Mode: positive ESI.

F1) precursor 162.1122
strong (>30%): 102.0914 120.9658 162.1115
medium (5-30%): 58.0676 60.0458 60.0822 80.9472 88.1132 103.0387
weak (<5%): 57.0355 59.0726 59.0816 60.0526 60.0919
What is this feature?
Ion formula C7H16NO3+; adduct and structure open. Retention time: 23 s.

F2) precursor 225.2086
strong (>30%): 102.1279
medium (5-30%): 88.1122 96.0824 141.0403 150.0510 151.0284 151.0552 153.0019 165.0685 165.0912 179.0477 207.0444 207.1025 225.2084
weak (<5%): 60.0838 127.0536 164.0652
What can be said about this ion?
Tentative composition C12H25N4+. This spectrum alone may not be enough to confirm it. Retention time: 21 s.
Peak assignments: m/z 88.1122 C5H14N+; m/z 102.1279 C6H16N+; m/z 225.2084 C12H25N4+ (precursor)
Candidates for C12H24N4 [M+H]+, with the chance of each: 0.08 CC1CC2NC(C)NC3NC(C)CC(N1)C23; 0.06 5,12-dimethyl-1,4,8,11-tetrazacyclotetradeca-4,11-diene, CC1=NCCNCCC(C)=NCCNCC1; 0.86 not listed

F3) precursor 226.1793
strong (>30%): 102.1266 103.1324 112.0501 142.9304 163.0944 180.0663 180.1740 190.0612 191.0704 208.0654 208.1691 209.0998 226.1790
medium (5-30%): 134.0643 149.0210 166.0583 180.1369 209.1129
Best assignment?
Tentative composition C13H24NO2+. Some main peaks are unassigned, so the spectrum may be mixed. Retention time: 22 s.

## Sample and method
Sample origin: Homo sapiens
Study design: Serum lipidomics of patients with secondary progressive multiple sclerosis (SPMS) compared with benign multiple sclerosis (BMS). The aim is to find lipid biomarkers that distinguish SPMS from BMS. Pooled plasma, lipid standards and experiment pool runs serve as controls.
Preparation in this study: Serum lipid extraction.
Sample: material: serum; clinical group: secondary progressive multiple sclerosis; method: LC-QTOF positive mode
Study: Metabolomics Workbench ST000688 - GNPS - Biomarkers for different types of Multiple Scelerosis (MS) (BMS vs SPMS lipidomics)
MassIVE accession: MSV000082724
